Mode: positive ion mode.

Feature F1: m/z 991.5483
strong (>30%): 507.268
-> Tentatively CCCc1ccc(C2OC(C(O)CO)C3OC(c4ccc(CCC)cc4)OC(CCC)C3O2)cc1 (C29H40O6, [2M+Na]+). Another ion of the same compound would help confirm this. Estimated probability 0.50. It comes off at 4.6 min. CE 27.

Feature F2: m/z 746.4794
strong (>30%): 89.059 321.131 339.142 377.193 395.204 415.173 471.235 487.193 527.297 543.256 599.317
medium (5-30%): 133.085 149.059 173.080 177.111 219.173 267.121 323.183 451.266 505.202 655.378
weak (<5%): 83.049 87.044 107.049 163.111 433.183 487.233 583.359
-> Best ion formula, uncertain: C42H68NO10+. Estimated probability 0.61. It comes off at 4.6 min. CE 27.
Peaks:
  149.059 = C9H9O2+
  173.080 = C8H13O4+
  219.173 = C15H23O+
  267.121 = C14H19O5+
  321.131 = C17H21O6+
  323.183 = C18H27O5+
  339.142 = C17H23O7+
  377.193 = C21H29O6+
  395.204 = C21H31O7+
  415.173 = C23H27O7+
  451.266 = C25H39O7+
  471.235 = C27H35O7+
  487.233 = C27H35O8+
  505.202 = C26H33O10+
  527.297 = C31H43O7+

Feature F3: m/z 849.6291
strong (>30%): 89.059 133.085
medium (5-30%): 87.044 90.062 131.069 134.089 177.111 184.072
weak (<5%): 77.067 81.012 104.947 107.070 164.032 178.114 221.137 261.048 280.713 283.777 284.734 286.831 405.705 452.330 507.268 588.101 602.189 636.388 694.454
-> Fragments with one fitting formula: 89.059 C4H9O2+, 87.044 C4H7O2+. Commonly read as 89.059 (polyethylene glycol unit), though other structures fit. It comes off at 4.6 min. CE 27.

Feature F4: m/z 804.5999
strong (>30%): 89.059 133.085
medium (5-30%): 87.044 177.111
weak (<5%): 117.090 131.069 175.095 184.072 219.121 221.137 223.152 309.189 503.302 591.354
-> Best ion formula, uncertain: C40H86NO14+. Estimated probability 0.50. It comes off at 4.6 min. CE 27.
Peaks:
  87.044 = C4H7O2+
  89.059 = C4H9O2+
  131.069 = C6H11O3+
  133.085 = C6H13O3+
  175.095 = C8H15O4+
  177.111 = C8H17O4+
  221.137 = C10H21O5+
  591.354 = C26H55O14+
Candidates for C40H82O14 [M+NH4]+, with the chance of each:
  CCCCCCCCCCCCCCOCCOCCOCCOCCOCCOCCOCCOCCOCCOCCOCCOCCOCCO: 0.42
  something else: 0.58

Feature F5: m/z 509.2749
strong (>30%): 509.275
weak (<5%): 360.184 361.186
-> Best ion formula, uncertain: C29H43NaO4P+. Another ion of the same compound would help confirm this. Estimated probability 0.61. It comes off at 4.6 min. CE 27.
Peaks:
  361.186 = C19H31NaO3P+
  509.275 = C29H43NaO4P+ precursor

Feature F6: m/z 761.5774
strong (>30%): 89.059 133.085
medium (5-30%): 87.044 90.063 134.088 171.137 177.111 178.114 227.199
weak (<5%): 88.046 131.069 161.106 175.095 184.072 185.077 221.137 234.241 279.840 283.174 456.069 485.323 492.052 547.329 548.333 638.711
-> C38H82NO13+; most likely C38H78O13 as [M+NH4]+. No structure assigned. What was isolated is the M+1 isotope of that ion. Estimated probability 0.75. It comes off at 4.6 min. CE 27.

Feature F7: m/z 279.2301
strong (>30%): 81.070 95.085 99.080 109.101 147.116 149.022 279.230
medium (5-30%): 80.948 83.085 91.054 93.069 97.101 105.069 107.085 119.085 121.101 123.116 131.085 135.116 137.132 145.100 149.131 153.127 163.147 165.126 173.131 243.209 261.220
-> Probably FA 18:3, C18H30O2, as [M+H]+. Estimated probability 0.79. It comes off at 4.6 min. CE 27.
Peaks:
  81.070 = C6H9+
  83.085 = C6H11+
  91.054 = C7H7+
  93.069 = C7H9+
  95.085 = C7H11+
  97.101 = C7H13+
  99.080 = C6H11O+
  105.069 = C8H9+
  107.085 = C8H11+
  109.101 = C8H13+
  119.085 = C9H11+
  121.101 = C9H13+
  123.116 = C9H15+
  131.085 = C10H11+
  135.116 = C10H15+
  137.132 = C10H17+
  145.100 = C11H13+
  147.116 = C11H15+
  149.131 = C11H17+
  153.127 = C10H17O+
  163.147 = C12H19+
  165.126 = C11H17O+
  243.209 = C18H27+ loss of 2 H2O
  261.220 = C18H29O+ loss of H2O
  279.230 = C18H31O2+ precursor

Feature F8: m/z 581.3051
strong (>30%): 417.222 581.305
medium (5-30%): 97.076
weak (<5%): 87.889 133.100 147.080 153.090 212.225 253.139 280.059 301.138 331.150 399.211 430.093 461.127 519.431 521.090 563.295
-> Best ion formula, uncertain: C29H45N2O10+. Estimated probability 0.51. It comes off at 4.7 min. CE 27.
Peaks:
  97.076 = C5H9N2+
  133.100 = C10H13+
  147.080 = C10H11O+
  153.090 = C9H13O2+
  253.139 = C9H21N2O6+
  301.138 = C13H21N2O6+
  563.295 = C29H43N2O9+ loss of H2O
  581.305 = C29H45N2O10+ precursor

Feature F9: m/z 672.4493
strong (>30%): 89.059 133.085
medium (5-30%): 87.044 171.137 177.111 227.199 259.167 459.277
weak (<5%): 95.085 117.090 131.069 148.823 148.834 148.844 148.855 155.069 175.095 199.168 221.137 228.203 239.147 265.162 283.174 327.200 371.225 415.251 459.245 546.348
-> Fragments with one fitting formula: 89.059 C4H9O2+, 87.044 C4H7O2+. Commonly read as 89.059 (polyethylene glycol unit), though other structures fit. Tentative formulas, best first: C39H62NO8+ (score 0.21, explains 96%); C32H66NO13+ (score 0.13, explains 98%). The spectrum may be mixed. It comes off at 4.7 min. CE 27.

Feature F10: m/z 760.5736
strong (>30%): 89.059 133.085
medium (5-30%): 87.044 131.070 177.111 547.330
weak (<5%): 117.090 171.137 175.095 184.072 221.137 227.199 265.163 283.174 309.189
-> Tentatively CCCCCCCCCCCCCCOCCOCCOCCOCCOCCOCCOCCOCCOCCOCCOCCOCCO or a related isomer (C38H78O13, [M+NH4]+). Estimated probability 0.65. It comes off at 4.7 min. CE 27.
Peaks:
  87.044 = C4H7O2+
  89.059 = C4H9O2+
  131.070 = C6H11O3+
  133.085 = C6H13O3+
  175.095 = C8H15O4+
  177.111 = C8H17O4+
  221.137 = C10H21O5+
  547.330 = C24H51O13+
Candidates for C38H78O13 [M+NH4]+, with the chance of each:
  CCCCCCCCCCCCCCOCCOCCOCCOCCOCCOCCOCCOCCOCCOCCOCCOCCO: 0.65
  something else: 0.35

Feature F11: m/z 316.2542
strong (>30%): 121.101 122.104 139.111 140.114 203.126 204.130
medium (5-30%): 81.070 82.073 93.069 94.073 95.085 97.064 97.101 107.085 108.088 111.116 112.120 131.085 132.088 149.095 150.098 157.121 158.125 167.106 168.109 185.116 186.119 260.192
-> Tentatively Dibutyl sebacate, CCCCOC(=O)CCCCCCCCC(=O)OCCCC (C18H34O4, [M+H]+). What was isolated is the M+1 isotope of that ion. Estimated probability 0.66. It comes off at 4.8 min. CE 27.

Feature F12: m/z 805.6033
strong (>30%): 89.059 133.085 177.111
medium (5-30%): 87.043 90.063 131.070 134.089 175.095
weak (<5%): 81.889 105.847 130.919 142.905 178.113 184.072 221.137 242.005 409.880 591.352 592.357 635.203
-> Fragments with one fitting formula: 89.059 C4H9O2+, 87.043 C4H7O2+. Commonly read as 89.059 (polyethylene glycol unit), though other structures fit. It comes off at 4.8 min. CE 27.

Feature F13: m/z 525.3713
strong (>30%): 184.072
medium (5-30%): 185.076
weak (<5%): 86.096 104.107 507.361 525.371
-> The ion is C26H55NO7P+. What was isolated is the M+1 isotope of that ion. Estimated probability 0.97. It comes off at 4.8 min. CE 27.

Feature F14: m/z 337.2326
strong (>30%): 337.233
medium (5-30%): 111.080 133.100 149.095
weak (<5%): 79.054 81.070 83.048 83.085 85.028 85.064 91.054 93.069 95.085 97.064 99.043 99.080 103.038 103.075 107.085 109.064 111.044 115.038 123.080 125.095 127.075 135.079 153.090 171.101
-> Likely Dibutyl sebacate, CCCCOC(=O)CCCCCCCCC(=O)OCCCC (C18H34O4, [M+Na]+). Another ion of the same compound would help confirm this. Estimated probability 0.81. It comes off at 4.8 min. CE 27.
Peaks:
  79.054 = C6H7+
  81.070 = C6H9+
  83.048 = C5H7O+
  83.085 = C6H11+
  85.028 = C4H5O2+
  85.064 = C5H9O+
  91.054 = C7H7+
  93.069 = C7H9+
  95.085 = C7H11+
  97.064 = C6H9O+
  99.080 = C6H11O+
  107.085 = C8H11+
  109.064 = C7H9O+
  111.044 = C6H7O2+
  111.080 = C7H11O+
  115.038 = C5H7O3+
  125.095 = C8H13O+
  127.075 = C7H11O2+
  133.100 = C10H13+
  135.079 = C9H11O+
  149.095 = C10H13O+
  153.090 = C9H13O2+
  171.101 = C9H15O3+
  337.233 = C18H34NaO4+ precursor

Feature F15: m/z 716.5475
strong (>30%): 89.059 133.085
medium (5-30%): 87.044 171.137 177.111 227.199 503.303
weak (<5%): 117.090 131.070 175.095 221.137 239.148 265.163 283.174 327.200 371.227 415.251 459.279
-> C36H78NO12+; most likely C36H74O12 as [M+NH4]+. No structure assigned. Estimated probability 0.77. It comes off at 4.8 min. CE 27.
Peaks:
  87.044 = C4H7O2+
  89.059 = C4H9O2+
  131.070 = C6H11O3+
  133.085 = C6H13O3+
  171.137 = C10H19O2+
  177.111 = C8H17O4+
  221.137 = C10H21O5+
  227.199 = C14H27O2+
  503.303 = C22H47O12+
Candidates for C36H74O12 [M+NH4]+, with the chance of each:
  CCCCCCCCCCCCCCOCCOCCOCCOCCOCCOCCOCCOCCOCCOCCOCCO: 0.46
  something else: 0.54

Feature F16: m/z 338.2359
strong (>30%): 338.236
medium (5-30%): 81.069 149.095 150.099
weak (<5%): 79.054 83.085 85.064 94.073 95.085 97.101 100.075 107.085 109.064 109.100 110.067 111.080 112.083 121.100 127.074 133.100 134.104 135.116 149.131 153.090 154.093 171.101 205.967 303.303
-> Fragments with one fitting formula: 109.100 C8H13+, 107.085 C8H11+, 97.101 C7H13+, 95.085 C7H11+, 83.085 C6H11+, 81.069 C6H9+, 79.054 C6H7+. It comes off at 4.8 min. CE 27.

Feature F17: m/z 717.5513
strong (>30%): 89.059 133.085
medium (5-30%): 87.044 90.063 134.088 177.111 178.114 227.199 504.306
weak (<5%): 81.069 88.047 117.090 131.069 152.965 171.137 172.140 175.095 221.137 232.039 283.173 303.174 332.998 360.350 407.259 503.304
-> C36H78NO12+; most likely C36H74O12 as [M+NH4]+. No structure assigned. What was isolated is the M+1 isotope of that ion. Estimated probability 0.70. It comes off at 4.8 min. CE 27.

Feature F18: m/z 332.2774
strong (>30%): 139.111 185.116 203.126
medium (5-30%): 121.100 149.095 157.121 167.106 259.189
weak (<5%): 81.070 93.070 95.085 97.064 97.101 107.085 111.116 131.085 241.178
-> Likely Dibutyl sebacate, CCCCOC(=O)CCCCCCCCC(=O)OCCCC (C18H34O4, [M+NH4]+). Class: Fatty Acyls. Estimated probability 0.76. It comes off at 4.8 min. CE 27.
Peaks:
  121.100 = C9H13+
  139.111 = C9H15O+
  149.095 = C10H13O+
  157.121 = C9H17O2+
  167.106 = C10H15O2+
  203.126 = C10H19O4+
  259.189 = C14H27O4+ loss of C4H11N
Candidates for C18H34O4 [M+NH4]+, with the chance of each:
  Dibutyl sebacate, CCCCOC(=O)CCCCCCCCC(=O)OCCCC: 0.76
  1-O-butyl 10-O-(2-methylpropyl) decanedioate, CCCCOC(=O)CCCCCCCCC(=O)OCC(C)C: 0.03
  something else: 0.21

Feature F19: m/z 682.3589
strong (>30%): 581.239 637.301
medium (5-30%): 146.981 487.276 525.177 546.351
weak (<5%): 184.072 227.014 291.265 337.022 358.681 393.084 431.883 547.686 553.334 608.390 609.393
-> Mass differences fit C2H7N to 637.301. Tentative formulas, best first: C39H56NO5S2+ (score 0.11, explains 89%). It comes off at 4.9 min. CE 27.

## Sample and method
Sample origin: Helicoverpa armigera
Acquired on: Thermo Fusion Tribrid Orbitrap
Treatment: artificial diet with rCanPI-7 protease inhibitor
Time: mid response (12-24 h)
Material: whole larvae
Medium: artificial diet
Method: positive mode
This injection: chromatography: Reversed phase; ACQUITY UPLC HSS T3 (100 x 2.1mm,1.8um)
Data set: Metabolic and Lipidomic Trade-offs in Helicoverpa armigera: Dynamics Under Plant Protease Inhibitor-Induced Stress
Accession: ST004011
